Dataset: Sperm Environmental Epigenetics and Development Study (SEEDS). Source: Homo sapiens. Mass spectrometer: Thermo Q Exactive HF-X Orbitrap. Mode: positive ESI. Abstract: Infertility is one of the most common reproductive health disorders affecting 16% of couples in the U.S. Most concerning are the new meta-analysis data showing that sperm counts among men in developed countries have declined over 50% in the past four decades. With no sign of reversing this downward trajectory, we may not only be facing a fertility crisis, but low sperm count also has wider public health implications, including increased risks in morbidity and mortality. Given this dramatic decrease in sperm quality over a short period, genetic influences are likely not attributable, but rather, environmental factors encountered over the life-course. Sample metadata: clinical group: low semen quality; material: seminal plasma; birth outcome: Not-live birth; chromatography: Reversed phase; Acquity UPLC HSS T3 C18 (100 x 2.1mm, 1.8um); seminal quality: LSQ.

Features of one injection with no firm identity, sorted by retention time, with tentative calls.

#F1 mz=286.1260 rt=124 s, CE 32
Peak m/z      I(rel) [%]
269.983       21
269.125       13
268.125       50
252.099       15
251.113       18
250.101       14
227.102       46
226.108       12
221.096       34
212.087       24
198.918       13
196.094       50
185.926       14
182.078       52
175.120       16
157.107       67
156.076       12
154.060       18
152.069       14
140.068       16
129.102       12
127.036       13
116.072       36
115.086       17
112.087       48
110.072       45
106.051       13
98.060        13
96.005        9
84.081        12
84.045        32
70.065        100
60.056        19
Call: Ion formula probably C11H21NNaO6+. This scan alone may not settle the call.
Assigned peaks: 226.108: C11H16NO4+ loss of H5NaO2 | 196.094: C8H15NNaO3+ loss of C3H6O3 | 182.078: C7H13NNaO3+ loss of C4H8O3 | 152.069: C6H11NNaO2+ loss of C5H10O4 | 140.068: C5H11NNaO2+ loss of C6H10O4 | 127.036: C4H8NaO3+ loss of C7H13NO3 | 116.072: C5H10NO2+ loss of C6H11NaO4 | 98.060: C5H8NO+ loss of C6H13NaO5 | 84.081: C5H10N+ | 84.045: C4H6NO+ | 70.065: C4H8N+

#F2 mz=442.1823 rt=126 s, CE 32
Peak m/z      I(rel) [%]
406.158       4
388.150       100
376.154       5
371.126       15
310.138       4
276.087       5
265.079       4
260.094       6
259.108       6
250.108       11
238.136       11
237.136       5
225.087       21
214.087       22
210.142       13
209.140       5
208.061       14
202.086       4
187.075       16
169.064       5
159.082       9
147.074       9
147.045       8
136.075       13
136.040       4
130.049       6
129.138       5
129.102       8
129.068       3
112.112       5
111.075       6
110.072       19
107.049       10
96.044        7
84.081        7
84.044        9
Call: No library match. Tentative formulas, best first: C19H28N3O9+ (score 0.44, explains 82%). Losses from the precursor: 3 H2O to 388.150. Fragments with one fitting formula: 129.102 C6H13N2O+, 110.072 C5H8N3+, 107.049 C7H7O+, 96.044 C5H6NO+, 84.081 C5H10N+, 84.044 C4H6NO+.

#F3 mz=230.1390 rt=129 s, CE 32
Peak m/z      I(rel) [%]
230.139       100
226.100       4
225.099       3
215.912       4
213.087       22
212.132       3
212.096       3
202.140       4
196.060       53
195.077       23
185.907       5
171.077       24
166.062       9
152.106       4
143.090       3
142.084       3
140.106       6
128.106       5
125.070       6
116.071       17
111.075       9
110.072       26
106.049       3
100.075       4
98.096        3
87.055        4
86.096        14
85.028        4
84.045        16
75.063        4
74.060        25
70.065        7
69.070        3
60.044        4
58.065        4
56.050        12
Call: The ion is C11H20NO4+. This scan alone may not settle the call. The spectrum may be mixed.

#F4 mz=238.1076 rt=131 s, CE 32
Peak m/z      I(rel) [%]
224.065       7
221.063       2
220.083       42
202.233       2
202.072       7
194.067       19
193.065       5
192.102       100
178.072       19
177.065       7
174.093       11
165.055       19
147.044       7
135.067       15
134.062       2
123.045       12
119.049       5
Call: Tentatively 3-(4-hydroxyphenyl)-2-(2-oxopropylamino)propanoic acid, CC(=O)CNC(Cc1ccc(O)cc1)C(=O)O (C12H15NO4, [M+H]+). The spectrum may be mixed.
Assigned peaks: 192.102: C11H14NO2+ loss of CH2O2 | 165.055: C9H9O3+ loss of C3H7NO | 147.044: C9H7O2+ loss of C3H9NO2 | 135.067: C8H9NO+• | 123.045: C7H7O2+ loss of C5H9NO2 | 119.049: C8H7O+ loss of C4H9NO3
Chance of each structure for C12H15NO4 [M+H]+: 3-(4-hydroxyphenyl)-2-(2-oxopropylamino)propanoic acid, CC(=O)CNC(Cc1ccc(O)cc1)C(=O)O: 0.67 | not listed: 0.33

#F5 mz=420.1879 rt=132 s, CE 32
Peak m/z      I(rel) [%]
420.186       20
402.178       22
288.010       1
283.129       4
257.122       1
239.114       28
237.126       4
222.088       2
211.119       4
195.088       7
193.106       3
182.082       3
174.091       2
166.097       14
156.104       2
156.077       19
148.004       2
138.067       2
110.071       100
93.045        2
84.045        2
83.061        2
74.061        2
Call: [M+H]+ of C19H25N5O6; a weak lead is CC(O)C(NC(=O)C(N)Cc1cnc[nH]1)C(=O)NC(Cc1ccc(O)cc1)C(=O)O or something close to it. Likely class: Polypeptides.
Assigned peaks: 420.186: C19H26N5O6+ (precursor) | 402.178: C19H24N5O5+ loss of H2O | 283.129: C13H19N2O5+ loss of C6H7N3O | 239.114: C10H15N4O3+ loss of C9H11NO3 | 195.088: C8H11N4O2+ | 166.097: C8H12N3O+ | 156.077: C6H10N3O2+ | 110.071: C5H8N3+
Chance of each structure for C19H25N5O6 [M+H]+: CC(O)C(NC(=O)C(N)Cc1cnc[nH]1)C(=O)NC(Cc1ccc(O)cc1)C(=O)O: 0.64 | not listed: 0.36

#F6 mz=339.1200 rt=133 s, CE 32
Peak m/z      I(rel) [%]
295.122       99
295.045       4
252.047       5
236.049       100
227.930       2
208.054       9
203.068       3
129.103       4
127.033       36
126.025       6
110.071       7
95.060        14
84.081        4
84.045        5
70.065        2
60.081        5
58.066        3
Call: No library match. No formula scored well. Fragments with one fitting formula: 110.071 C5H8N3+, 95.060 C5H7N2+, 84.045 C4H6NO+, 60.081 C3H10N+.

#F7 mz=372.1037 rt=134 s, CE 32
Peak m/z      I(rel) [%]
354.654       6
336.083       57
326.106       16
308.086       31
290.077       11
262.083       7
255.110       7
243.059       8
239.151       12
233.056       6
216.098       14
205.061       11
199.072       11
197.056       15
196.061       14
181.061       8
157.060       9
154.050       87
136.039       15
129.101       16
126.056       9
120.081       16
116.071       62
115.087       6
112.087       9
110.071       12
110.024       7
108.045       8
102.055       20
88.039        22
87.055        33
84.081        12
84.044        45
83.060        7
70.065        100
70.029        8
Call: Ion formula probably C14H18N3O9+. The spectrum may be mixed.
Assigned peaks: 336.083: C14H14N3O7+ loss of 2 H2O | 308.086: C10H16N2O9+• | 290.077: C13H12N3O5+ loss of CH6O4 | 262.083: C12H12N3O4+ loss of C2H6O5 | 233.056: C11H9N2O4+ loss of C3H9NO5 | 216.098: C8H14N3O4+ loss of C6H4O5 | 205.061: C10H9N2O3+ loss of C4H9NO6 | 199.072: C8H11N2O4+ loss of C6H7NO5 | 197.056: C8H9N2O4+ loss of C6H9NO5 | 196.061: C9H10NO4+ loss of C5H8N2O5 | 181.061: C8H9N2O3+ loss of C6H9NO6 | 157.060: C6H9N2O3+ | 154.050: C7H8NO3+ | 136.039: C7H6NO2+ | 126.056: C6H8NO2+ | 120.081: C8H10N+ | 116.071: C5H10NO2+ | 115.087: C5H11N2O+ | 112.087: C5H10N3+ | 110.071: C5H8N3+ | 110.024: C5H4NO2+ | 108.045: C6H6NO+ | 102.055: C4H8NO2+ | 88.039: C3H6NO2+ | 87.055: C3H7N2O+ | 84.081: C5H10N+ | 84.044: C4H6NO+ | 83.060: C4H7N2+ | 70.065: C4H8N+ | 70.029: C3H4NO+

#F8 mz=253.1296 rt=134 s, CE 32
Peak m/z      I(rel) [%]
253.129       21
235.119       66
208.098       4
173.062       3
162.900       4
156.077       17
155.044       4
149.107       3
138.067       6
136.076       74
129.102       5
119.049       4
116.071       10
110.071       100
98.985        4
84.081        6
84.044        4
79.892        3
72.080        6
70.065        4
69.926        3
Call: [M+H]+ of C11H16N4O3; a weak lead is Histidylproline, NC(Cc1c[nH]cn1)C(=O)N1CCCC1C(=O)O or something close to it. Likely class: Carboxylic acids and derivatives.
Assigned peaks: 253.129: C11H17N4O3+ (precursor) | 235.119: C11H15N4O2+ loss of H2O | 156.077: C6H10N3O2+ loss of C5H7NO | 138.067: C6H8N3O+ loss of C5H9NO2 | 136.076: C8H10NO+ loss of C3H7N3O2 | 129.102: C6H13N2O+ loss of C5H4N2O2 | 119.049: C8H7O+ loss of C3H10N4O2 | 116.071: C5H10NO2+ loss of C6H7N3O | 110.071: C5H8N3+ loss of C6H9NO3 | 84.081: C5H10N+ loss of C6H7N3O3 | 84.044: C4H6NO+ loss of C7H11N3O2 | 72.080: C4H10N+ loss of C7H7N3O3 | 70.065: C4H8N+ loss of C7H9N3O3
Chance of each structure for C11H16N4O3 [M+H]+: Histidylproline, NC(Cc1c[nH]cn1)C(=O)N1CCCC1C(=O)O: 0.51 | Pro-His, O=C(O)C(Cc1cnc[nH]1)NC(=O)C1CCCN1: 0.03 | not listed: 0.46
